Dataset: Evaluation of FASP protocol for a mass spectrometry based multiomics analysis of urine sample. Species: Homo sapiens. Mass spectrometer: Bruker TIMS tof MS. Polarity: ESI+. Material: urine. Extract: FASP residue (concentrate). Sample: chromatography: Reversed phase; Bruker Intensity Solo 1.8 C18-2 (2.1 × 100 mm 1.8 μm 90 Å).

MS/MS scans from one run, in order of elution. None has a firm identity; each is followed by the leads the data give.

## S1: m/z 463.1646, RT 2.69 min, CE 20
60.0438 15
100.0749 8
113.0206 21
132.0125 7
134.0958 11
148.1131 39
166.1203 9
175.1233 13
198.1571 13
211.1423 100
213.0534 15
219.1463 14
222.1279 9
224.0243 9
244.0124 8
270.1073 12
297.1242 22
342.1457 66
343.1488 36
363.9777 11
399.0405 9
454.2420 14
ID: By mass alone: 134.0958 C9H12N+, 100.0749 C5H10NO+, 60.0438 C2H6NO+.

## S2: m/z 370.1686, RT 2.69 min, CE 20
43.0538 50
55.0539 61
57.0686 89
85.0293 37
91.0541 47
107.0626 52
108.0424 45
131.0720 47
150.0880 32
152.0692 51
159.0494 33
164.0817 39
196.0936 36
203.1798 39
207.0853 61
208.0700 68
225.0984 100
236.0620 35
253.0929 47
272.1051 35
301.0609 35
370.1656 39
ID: By mass alone: 152.0692 C8H10NO2+, 91.0541 C7H7+, 55.0539 C4H7+, 43.0538 C3H7+. Commonly read as 91.0541 (benzyl or tropylium), though other structures fit.

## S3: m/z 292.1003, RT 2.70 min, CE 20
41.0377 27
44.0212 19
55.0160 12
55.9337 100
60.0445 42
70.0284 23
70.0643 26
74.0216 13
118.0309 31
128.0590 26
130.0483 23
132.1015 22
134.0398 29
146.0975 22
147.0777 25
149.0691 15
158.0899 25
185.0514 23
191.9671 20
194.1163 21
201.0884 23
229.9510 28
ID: Ion formula probably C11H18NO8+. This scan alone may not settle the call. Much of the strong signal is not assigned to this ion.

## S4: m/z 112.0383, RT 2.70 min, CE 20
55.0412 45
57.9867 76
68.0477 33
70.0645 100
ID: Ion formula probably C5H6NO2+. Much of the strong signal is not assigned to this ion.

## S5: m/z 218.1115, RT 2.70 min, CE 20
41.0380 8 C3H5+
41.0479 4
42.0335 12 C2H4N+
43.0181 14 C2H3O+
43.0545 8 C3H7+
46.0650 15 C2H8N+
70.0643 100 C4H8N+
71.0488 4 C4H7O+
71.0595 16 C3H7N2+
72.0816 7
74.0604 7 C3H8NO+
88.0408 6
92.0244 4 C4H2N3+
113.0685 16
114.0550 5 C5H8NO2+
115.0853 4 C5H11N2O+
119.0330 13 C4H7O4+ (loss of C4H9N3)
148.0608 10
159.0763 22
174.1244 4
201.1238 5
202.1196 13
ID: [M+H]+ of C8H15N3O4, probably Acetylcitrulline, CC(=O)NC(CCCNC(N)=O)C(=O)O. Class: Carboxylic acids and derivatives.
Chance of each structure for C8H15N3O4 [M+H]+: Acetylcitrulline, CC(=O)NC(CCCNC(N)=O)C(=O)O: 0.71 | something else: 0.29

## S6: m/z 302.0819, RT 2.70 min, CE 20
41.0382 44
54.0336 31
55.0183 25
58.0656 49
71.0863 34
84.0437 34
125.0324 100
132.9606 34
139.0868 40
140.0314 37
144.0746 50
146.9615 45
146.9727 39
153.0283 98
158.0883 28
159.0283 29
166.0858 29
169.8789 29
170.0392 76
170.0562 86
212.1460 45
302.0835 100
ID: Mass differences fit C6H10O5 to 140.0314. By mass alone: 84.0437 C4H6NO+, 54.0336 C3H4N+, 41.0382 C3H5+. Commonly read as 84.0437 (glutamate or glutamine fragment), though other structures fit.

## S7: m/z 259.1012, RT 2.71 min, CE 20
55.0286 42 C2H3N2+
63.0089 3
67.0569 15
70.0729 13
75.0434 19 C3H7O2+
84.0453 21
98.9841 14
100.0200 15
110.0334 100 C4H4N3O+
111.0307 12 C5H5NO2+•
113.0159 19
121.0280 12 C7H5O2+
126.0534 13 C6H8NO2+
127.0615 46
128.0452 24 C4H6N3O2+
130.0861 12 C6H12NO2+
143.0661 11
146.0239 11
152.0442 12 C6H6N3O2+
156.0615 13
196.1308 7
241.1140 11
ID: [M+H]+ of C9H14N4O5; best candidate, uncertain: Acadesine, NC(=O)c1ncn(C2OC(CO)C(O)C2O)c1N.
Chance of each structure for C9H14N4O5 [M+H]+: Acadesine, NC(=O)c1ncn(C2OC(CO)C(O)C2O)c1N: 0.56 | NC(=O)c1c(N)ncn1C1OC(CO)C(O)C1O: 0.10 | something else: 0.34

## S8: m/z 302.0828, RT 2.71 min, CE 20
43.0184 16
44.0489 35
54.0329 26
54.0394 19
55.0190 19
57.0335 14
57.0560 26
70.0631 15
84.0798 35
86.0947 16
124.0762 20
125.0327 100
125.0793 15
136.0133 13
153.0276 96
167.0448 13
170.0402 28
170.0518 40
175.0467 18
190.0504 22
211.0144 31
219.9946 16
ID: By mass alone: 84.0798 C5H10N+, 57.0335 C3H5O+, 44.0489 C2H6N+. Commonly read as 84.0798 (lysine or pipecolate immonium), though other structures fit.

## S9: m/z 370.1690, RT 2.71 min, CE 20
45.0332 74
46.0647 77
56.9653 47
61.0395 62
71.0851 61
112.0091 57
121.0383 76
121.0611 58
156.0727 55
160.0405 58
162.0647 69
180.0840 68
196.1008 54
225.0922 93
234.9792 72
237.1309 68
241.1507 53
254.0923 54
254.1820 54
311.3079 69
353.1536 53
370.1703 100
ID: By mass alone: 121.0383 C6H5N2O+, 71.0851 C5H11+, 46.0647 C2H8N+, 45.0332 C2H5O+.

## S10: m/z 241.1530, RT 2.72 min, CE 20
41.0435 1
42.0338 1 C2H4N+
43.0446 2
43.0536 1 C3H7+
44.0484 1 C2H6N+
45.0331 1
46.0650 1 C2H8N+
57.0338 1 C3H5O+
58.0650 22 C3H8N+
84.0791 2
128.1091 1
144.1012 2 C7H14NO2+ (loss of C5H7NO)
152.0777 1
153.0653 1
163.8828 1
167.0029 1
168.1021 1
178.0879 1
196.0945 4 C10H14NO3+ (loss of C2H7N)
197.0980 1
213.1596 1
241.1534 100 C12H21N2O3+ (precursor)
ID: Ion formula probably C12H21N2O3+. This scan alone may not settle the call.

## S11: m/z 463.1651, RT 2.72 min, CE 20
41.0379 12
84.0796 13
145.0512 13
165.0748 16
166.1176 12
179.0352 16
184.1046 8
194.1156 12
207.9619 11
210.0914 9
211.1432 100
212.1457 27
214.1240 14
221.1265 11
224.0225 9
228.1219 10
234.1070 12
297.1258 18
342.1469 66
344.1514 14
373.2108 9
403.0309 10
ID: By mass alone: 165.0748 C6H13O5+, 41.0379 C3H5+.

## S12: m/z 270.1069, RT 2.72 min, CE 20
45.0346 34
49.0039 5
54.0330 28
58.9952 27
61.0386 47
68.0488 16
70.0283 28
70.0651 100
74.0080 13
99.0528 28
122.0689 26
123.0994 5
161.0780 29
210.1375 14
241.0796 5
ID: By mass alone: 70.0651 C4H8N+, 70.0283 C3H4NO+, 68.0488 C4H6N+, 54.0330 C3H4N+. Commonly read as 70.0651 (proline immonium), though other structures fit.

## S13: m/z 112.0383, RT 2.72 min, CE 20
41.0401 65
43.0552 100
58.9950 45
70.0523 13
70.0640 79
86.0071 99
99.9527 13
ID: Ion formula probably C5H6NO2+. Much of the strong signal is not assigned to this ion.

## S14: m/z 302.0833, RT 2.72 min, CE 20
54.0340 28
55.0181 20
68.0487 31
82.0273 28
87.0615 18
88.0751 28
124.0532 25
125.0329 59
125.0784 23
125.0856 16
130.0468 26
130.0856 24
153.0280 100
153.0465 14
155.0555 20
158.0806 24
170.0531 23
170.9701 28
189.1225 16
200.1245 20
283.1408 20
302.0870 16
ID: By mass alone: 153.0280 C6H5N2O3+, 130.0856 C6H12NO2+, 88.0751 C4H10NO+, 68.0487 C4H6N+.

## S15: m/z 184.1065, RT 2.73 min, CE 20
43.0530 39 C3H7+
44.9301 8
58.9943 31
70.0155 8
70.0649 100 C4H8N+
70.0728 36
93.9564 8
145.9364 8
ID: Ion formula probably C8H14N3O2+.
Chance of each structure for C8H13N3O2 [M+H]+: C=C(NC(=O)C1CCCN1)C(N)=O (in silico): 0.13 | something else: 0.87

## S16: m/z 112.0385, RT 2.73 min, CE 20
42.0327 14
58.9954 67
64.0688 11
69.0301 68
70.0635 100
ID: Composition C5H6NO2+; not identified further. This scan alone may not settle the call. Much of the strong signal is not assigned to this ion.

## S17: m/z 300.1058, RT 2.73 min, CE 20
45.0321 8
54.0318 16
62.0604 24 C2H8NO+
67.0539 20 C5H7+
81.0690 15 C6H9+
110.0527 13
112.1117 9 C7H14N+
124.0749 100 C7H10NO+
125.0339 24
125.1096 7
126.0552 16
128.0800 17
130.0732 4
136.0742 17 C8H10NO+
145.9378 18
150.0533 18 C8H8NO2+
153.0289 31
154.1721 4
216.9388 10
256.0424 20 C10H10NO7+ (loss of C3H8)
257.9674 22
284.1470 18
ID: Ion formula probably C13H18NO7+. This scan alone may not settle the call.

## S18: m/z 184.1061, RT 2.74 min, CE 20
43.0411 17
55.0540 21 C4H7+
57.0343 20
70.0649 100 C4H8N+
123.0489 3
124.9636 3
125.0744 3
ID: Ion formula probably C8H14N3O2+.

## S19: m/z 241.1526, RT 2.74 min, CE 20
41.0380 1
42.0337 12 C2H4N+
42.0433 1
43.0405 1
45.0341 1
53.0379 1
55.0532 1
57.0524 1
58.0649 31 C3H8N+
70.0649 3 C4H8N+
71.0485 2 C4H7O+
71.0672 1
84.0804 4 C5H10N+
85.0628 1
96.0507 1
106.0731 2
110.0315 1
140.0706 1
144.1023 2
152.0794 1
196.0966 4
241.1526 100 C12H21N2O3+ (precursor)
ID: Ion formula probably C12H21N2O3+.

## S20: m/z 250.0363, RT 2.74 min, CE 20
42.0428 6
45.0325 10 C2H5O+
46.0646 10 C2H8N+
55.0182 7 C3H3O+
56.0487 9 C3H6N+
58.9950 93 C2H3S+
60.0429 12
61.0420 11
72.0423 10
74.0635 8
112.0217 8 C5H6NS+
113.0256 6
123.0540 12
140.0152 26 C6H6NOS+
150.0814 10
158.0255 10 C6H8NO2S+ (loss of C2H4O4)
159.0316 5
168.9930 7
186.0212 100 C7H8NO3S+ (loss of CH2O2 + H2O)
187.0251 7
204.0296 7
204.0415 6
ID: Ion formula probably C8H12NO6S+. This scan alone may not settle the call.

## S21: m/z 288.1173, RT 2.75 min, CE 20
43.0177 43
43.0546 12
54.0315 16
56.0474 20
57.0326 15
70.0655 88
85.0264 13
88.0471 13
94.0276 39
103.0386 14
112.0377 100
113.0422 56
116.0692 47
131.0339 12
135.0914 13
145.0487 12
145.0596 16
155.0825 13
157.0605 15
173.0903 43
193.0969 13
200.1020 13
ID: By mass alone: 173.0903 C7H13N2O3+, 145.0596 C5H9N2O3+, 145.0487 C6H9O4+, 103.0386 C4H7O3+, 94.0276 C5H4NO+, 57.0326 C3H5O+, 43.0177 C2H3O+.

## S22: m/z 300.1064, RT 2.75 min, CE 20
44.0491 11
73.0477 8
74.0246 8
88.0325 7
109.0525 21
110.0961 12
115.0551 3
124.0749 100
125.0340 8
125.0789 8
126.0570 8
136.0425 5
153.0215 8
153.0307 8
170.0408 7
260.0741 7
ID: By mass alone: 125.0340 C5H5N2O2+, 124.0749 C7H10NO+, 110.0961 C7H12N+, 44.0491 C2H6N+. Candidate ion formulas, none certain: C14H14N5O3+, score 0.19.
